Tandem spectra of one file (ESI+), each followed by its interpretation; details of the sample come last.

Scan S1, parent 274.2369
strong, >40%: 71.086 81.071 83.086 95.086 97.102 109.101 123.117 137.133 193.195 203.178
Ion C15H32NO3+, likely [M+NH4]+ of C15H28O3; structure open. RT = 935 s Collision energy 30.
Annotated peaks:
  m/z 193.195 C14H25+ (loss of CH7NO3)
  m/z 137.133 C10H17+
  m/z 123.117 C9H15+
  m/z 109.101 C8H13+
  m/z 97.102 C7H13+
  m/z 95.086 C7H11+
  m/z 83.086 C6H11+
  m/z 81.071 C6H9+
  m/z 71.086 C5H11+

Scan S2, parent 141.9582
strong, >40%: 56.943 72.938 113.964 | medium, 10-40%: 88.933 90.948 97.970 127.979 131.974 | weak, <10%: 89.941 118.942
Likely inorganic or metal-containing ion. RT = 945 s Collision energy 30.

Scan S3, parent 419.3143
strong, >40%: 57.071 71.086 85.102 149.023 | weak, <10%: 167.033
By mass alone: 85.102 C6H13+, 71.086 C5H11+. Formula: undetermined. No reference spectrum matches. RT = 942 s Collision energy 30.

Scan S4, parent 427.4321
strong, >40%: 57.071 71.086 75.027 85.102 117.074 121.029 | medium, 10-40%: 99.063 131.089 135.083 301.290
By mass alone: 85.102 C6H13+, 71.086 C5H11+. Formula: undetermined. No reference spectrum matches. RT = 937 s Collision energy 30.

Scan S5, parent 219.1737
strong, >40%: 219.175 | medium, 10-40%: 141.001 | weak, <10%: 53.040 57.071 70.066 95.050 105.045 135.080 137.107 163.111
Tentative composition C15H23O+. RT = 935 s Collision energy 30.

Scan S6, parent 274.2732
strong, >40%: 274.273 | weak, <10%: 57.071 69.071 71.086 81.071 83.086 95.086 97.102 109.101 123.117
Tentative formulas, best first: C16H36NO2+, score 0.92. Top candidate: [M+H]+ of C16H35NO2. Under C16H36NO2+: fragment formulas: 123.117 C9H15+, 109.101 C8H13+, 97.102 C7H13+, 95.086 C7H11+, 83.086 C6H11+, 81.071 C6H9+, 71.086 C5H11+, 69.071 C5H9+, 57.071 C4H9+. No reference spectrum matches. RT = 933 s Collision energy 30.

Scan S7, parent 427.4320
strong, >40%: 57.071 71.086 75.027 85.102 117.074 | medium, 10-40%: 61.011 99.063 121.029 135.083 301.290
By mass alone: 85.102 C6H13+. Formula: undetermined. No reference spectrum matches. RT = 948 s Collision energy 30.

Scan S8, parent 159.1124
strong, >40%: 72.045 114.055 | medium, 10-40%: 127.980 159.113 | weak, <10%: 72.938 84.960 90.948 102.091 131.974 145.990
[M+H]+ of C7H14N2O2; best candidate, uncertain: N,N-dimethylmorpholine-4-carboxamide, CN(C)C(=O)N1CCOCC1. RT = 940 s Collision energy 30.
Annotated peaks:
  m/z 159.113 C7H15N2O2+ (precursor)
  m/z 114.055 C5H8NO2+ (loss of C2H7N)
  m/z 102.091 C5H12NO+ (loss of C2H3NO)
  m/z 72.045 C3H6NO+ (loss of C4H9NO)
Possible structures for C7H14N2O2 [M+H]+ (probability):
  N,N-dimethylmorpholine-4-carboxamide, CN(C)C(=O)N1CCOCC1 55%
  something else 45%

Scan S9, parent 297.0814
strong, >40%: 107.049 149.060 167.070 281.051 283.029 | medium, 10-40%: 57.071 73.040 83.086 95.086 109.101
By mass alone: 95.086 C7H11+, 83.086 C6H11+, 73.040 C2H5N2O+. Formula: undetermined. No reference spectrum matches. RT = 945 s Collision energy 30.

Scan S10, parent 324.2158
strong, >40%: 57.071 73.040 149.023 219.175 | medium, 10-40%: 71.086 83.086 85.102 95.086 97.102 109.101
Tentative composition C18H30NO4+. RT = 946 s Collision energy 30.
Annotated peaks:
  m/z 219.175 C15H23O+
  m/z 149.023 C8H5O3+
  m/z 109.101 C8H13+
  m/z 97.102 C7H13+
  m/z 95.086 C7H11+
  m/z 85.102 C6H13+
  m/z 83.086 C6H11+
  m/z 71.086 C5H11+
  m/z 57.071 C4H9+

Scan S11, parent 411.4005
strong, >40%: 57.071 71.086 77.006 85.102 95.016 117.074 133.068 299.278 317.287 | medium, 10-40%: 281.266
By mass alone: 85.102 C6H13+. Formula: undetermined. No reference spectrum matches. RT = 937 s Collision energy 30.

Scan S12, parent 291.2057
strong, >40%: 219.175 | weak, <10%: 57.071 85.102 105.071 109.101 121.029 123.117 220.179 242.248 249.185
By mass alone: 109.101 C8H13+, 105.071 C8H9+. Formula: undetermined. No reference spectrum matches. RT = 946 s Collision energy 30.

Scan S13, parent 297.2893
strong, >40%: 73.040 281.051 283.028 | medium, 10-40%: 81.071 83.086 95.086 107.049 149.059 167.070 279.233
Tentative composition C18H37N2O+. RT = 941 s Collision energy 30.

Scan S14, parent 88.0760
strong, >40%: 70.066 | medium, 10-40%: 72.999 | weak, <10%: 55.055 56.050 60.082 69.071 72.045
Ion formula C4H10NO+; adduct and structure open. RT = 943 s Collision energy 30.
Annotated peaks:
  m/z 70.066 C4H8N+ (loss of H2O)
  m/z 60.082 C3H10N+ (loss of CO)
  m/z 56.050 C3H6N+ (loss of CH4O)
Possible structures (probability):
  Diethanolamine, OCCNCCO as [M+H-H2O]+ 28%
  1,2-dimethylaziridin-2-ol, CN1CC1(C)O as [M+H]+ 5%
  2-(1-Aziridinyl)ethanol, OCCN1CC1 as [M+H]+ 4%
  something else 63%

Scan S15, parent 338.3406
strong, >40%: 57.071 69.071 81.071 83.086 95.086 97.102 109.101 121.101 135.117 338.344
Ion C22H44NO+, likely [M+H]+ of C22H43NO; structure open. Likely class: Fatty Acyls. RT = 934 s Collision energy 30.
Annotated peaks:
  m/z 338.344 C22H44NO+ (precursor)
  m/z 135.117 C10H15+
  m/z 121.101 C9H13+
  m/z 109.101 C8H13+
  m/z 97.102 C7H13+
  m/z 95.086 C7H11+
  m/z 83.086 C6H11+
  m/z 81.071 C6H9+
  m/z 69.071 C5H9+
  m/z 57.071 C4H9+

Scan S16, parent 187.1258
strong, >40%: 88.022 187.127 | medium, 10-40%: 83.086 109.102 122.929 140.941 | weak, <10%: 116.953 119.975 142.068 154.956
[M+H]+ of C9H18N2S; best candidate, uncertain: 3-cyclohexyl-1,1-dimethylthiourea, CN(C)C(=S)NC1CCCCC1. RT = 937 s Collision energy 30.
Annotated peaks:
  m/z 187.127 C9H19N2S+ (precursor)
  m/z 109.102 C8H13+ (loss of CH6N2S)
  m/z 88.022 C3H6NS+ (loss of C6H13N)
  m/z 83.086 C6H11+
Possible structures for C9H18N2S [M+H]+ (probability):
  3-cyclohexyl-1,1-dimethylthiourea, CN(C)C(=S)NC1CCCCC1 62%
  something else 38%

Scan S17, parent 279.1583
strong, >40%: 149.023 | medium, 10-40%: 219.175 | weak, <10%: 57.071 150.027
[M+H]+ of C16H22O4; a weak lead is Dibutyl phthalate, CCCCOC(=O)c1ccccc1C(=O)OCCCC or something close to it. Likely class: Benzene and substituted derivatives. RT = 946 s Collision energy 30.
Annotated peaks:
  m/z 149.023 C8H5O3+
  m/z 57.071 C4H9+
Possible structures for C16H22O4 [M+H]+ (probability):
  Dibutyl phthalate, CCCCOC(=O)c1ccccc1C(=O)OCCCC 54%
  Diisobutyl phthalate, CC(C)COC(=O)c1ccccc1C(=O)OCC(C)C 11%
  something else 35%

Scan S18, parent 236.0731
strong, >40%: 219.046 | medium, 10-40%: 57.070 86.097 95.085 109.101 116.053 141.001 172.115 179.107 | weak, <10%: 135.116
Tentative composition C12H14NO2S+. RT = 944 s Collision energy 30.

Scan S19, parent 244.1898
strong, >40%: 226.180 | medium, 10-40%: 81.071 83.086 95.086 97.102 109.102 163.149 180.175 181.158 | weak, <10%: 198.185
Ion C13H26NO3+, likely [M+H]+ of C13H25NO3; structure open. Likely class: Fatty Acyls. RT = 944 s Collision energy 30.
Annotated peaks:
  m/z 181.158 C12H21O+ (loss of CH5NO2)
  m/z 180.175 C12H22N+ (loss of CH2O2 + H2O)
  m/z 163.149 C12H19+ (loss of CH7NO3)
  m/z 109.102 C8H13+
  m/z 97.102 C7H13+
  m/z 95.086 C7H11+
  m/z 83.086 C6H11+
  m/z 81.071 C6H9+
Possible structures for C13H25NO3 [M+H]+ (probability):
  13-amino-13-oxotridecanoic acid, NC(=O)CCCCCCCCCCCC(=O)O (in silico) 21%
  something else 79%

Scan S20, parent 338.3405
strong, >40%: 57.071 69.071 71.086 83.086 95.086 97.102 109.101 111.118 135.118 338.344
Ion C22H44NO+, likely [M+H]+ of C22H43NO; structure open. Likely class: Fatty Acyls. RT = 947 s Collision energy 30.
Annotated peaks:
  m/z 338.344 C22H44NO+ (precursor)
  m/z 135.118 C10H15+
  m/z 111.118 C8H15+
  m/z 109.101 C8H13+
  m/z 97.102 C7H13+
  m/z 95.086 C7H11+
  m/z 83.086 C6H11+
  m/z 71.086 C5H11+
  m/z 69.071 C5H9+
  m/z 57.071 C4H9+

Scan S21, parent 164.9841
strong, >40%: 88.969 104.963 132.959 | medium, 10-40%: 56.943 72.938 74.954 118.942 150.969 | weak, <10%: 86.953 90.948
Likely inorganic or metal-containing ion. RT = 939 s Collision energy 30.

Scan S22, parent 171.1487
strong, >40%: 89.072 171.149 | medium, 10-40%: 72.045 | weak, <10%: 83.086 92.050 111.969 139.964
[M+H]+ of C9H18N2O; best candidate, uncertain: 3-Cyclohexyl-1,1-dimethylurea, CN(C)C(=O)NC1CCCCC1. RT = 939 s Collision energy 30.
Annotated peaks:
  m/z 171.149 C9H19N2O+ (precursor)
  m/z 89.072 C3H9N2O+ (loss of C6H10)
  m/z 83.086 C6H11+ (loss of C3H8N2O)
  m/z 72.045 C3H6NO+ (loss of C6H13N)
Possible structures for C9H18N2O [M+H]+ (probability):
  3-Cyclohexyl-1,1-dimethylurea, CN(C)C(=O)NC1CCCCC1 65%
  something else 35%

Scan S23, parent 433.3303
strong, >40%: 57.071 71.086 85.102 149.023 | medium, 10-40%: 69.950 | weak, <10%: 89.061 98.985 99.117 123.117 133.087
Ion C27H45O4+, likely [M+H]+ of C27H44O4; structure open. Likely class: Benzene and substituted derivatives. RT = 940 s Collision energy 30.
Annotated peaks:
  m/z 149.023 C8H5O3+
  m/z 123.117 C9H15+
  m/z 99.117 C7H15+
  m/z 85.102 C6H13+
  m/z 71.086 C5H11+
  m/z 57.071 C4H9+
Possible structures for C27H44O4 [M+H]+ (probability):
  CC(C)CCCCCCCOC(=O)c1ccccc1C(=O)OCCCCCCC(C)C 14%
  2-O-decyl 1-O-nonyl benzene-1,2-dicarboxylate, CCCCCCCCCCOC(=O)c1ccccc1C(=O)OCCCCCCCCC 9%
  something else 77%

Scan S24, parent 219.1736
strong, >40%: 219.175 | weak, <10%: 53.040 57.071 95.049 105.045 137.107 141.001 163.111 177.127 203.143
Tentative composition C15H23O+. RT = 946 s Collision energy 30.

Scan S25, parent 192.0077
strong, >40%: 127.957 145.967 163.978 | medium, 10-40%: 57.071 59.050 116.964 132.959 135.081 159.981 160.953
Likely inorganic or metal-containing ion. RT = 945 s Collision energy 30.

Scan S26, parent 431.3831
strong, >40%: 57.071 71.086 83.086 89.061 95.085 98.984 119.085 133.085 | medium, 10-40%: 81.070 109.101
By mass alone: 109.101 C8H13+, 95.085 C7H11+, 89.061 C4H9O2+, 83.086 C6H11+, 81.070 C6H9+. Possible markers: 89.061 (polyethylene glycol unit). Formula: undetermined. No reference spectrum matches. RT = 942 s Collision energy 30.

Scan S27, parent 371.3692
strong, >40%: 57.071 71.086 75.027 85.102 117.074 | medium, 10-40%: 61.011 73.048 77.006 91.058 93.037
By mass alone: 85.102 C6H13+, 71.086 C5H11+. Formula: undetermined. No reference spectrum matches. RT = 938 s Collision energy 30.

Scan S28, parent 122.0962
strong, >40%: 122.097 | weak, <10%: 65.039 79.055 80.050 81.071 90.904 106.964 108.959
Ion formula C8H12N+; adduct and structure open. RT = 936 s Collision energy 30.
Annotated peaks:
  m/z 122.097 C8H12N+ (precursor)
  m/z 81.071 C6H9+ (loss of C2H3N)
  m/z 80.050 C5H6N+ (loss of C3H6)
  m/z 79.055 C6H7+ (loss of C2H5N)
  m/z 65.039 C5H5+ (loss of C3H7N)

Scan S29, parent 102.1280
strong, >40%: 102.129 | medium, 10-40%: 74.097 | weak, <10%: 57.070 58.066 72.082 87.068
Likely Triethylamine, CCN(CC)CC (C6H15N, [M+H]+). Likely class: Organonitrogen compounds. RT = 943 s Collision energy 30.
Annotated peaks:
  m/z 102.129 C6H16N+ (precursor)
  m/z 74.097 C4H12N+ (loss of C2H4)
  m/z 72.082 C4H10N+ (loss of C2H6)
  m/z 58.066 C3H8N+ (loss of C3H8)
  m/z 57.070 C4H9+ (loss of C2H7N)
Possible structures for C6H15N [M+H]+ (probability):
  Triethylamine, CCN(CC)CC 78%
  something else 22%

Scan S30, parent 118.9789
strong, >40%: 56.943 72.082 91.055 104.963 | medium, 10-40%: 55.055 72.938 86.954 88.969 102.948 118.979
Likely inorganic or metal-containing ion. RT = 942 s Collision energy 30.

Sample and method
Organism: Homo sapiens
Instrument: Agilent 6545 QTOF
Strain: MDA-MB-231
Genotype: control (empty vector)
Material: breast cancer cells
Extract: 80% methanol
Sample: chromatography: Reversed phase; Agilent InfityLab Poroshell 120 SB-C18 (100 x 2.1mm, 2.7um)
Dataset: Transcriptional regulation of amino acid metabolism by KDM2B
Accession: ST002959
